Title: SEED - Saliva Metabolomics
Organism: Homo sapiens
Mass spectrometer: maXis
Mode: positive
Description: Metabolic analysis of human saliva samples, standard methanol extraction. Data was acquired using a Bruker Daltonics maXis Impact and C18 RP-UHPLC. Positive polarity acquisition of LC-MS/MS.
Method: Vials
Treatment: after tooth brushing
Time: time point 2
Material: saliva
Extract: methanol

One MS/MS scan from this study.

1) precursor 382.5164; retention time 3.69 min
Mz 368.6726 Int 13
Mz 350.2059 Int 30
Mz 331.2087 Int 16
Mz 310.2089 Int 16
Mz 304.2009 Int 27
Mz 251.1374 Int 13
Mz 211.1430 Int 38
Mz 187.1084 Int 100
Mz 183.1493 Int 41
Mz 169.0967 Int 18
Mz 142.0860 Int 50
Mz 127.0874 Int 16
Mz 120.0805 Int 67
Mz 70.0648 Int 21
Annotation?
Fragments with one fitting formula: 127.0874 C6H11N2O+, 120.0805 C8H10N+, 70.0648 C4H8N+. No formula scored well. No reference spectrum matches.
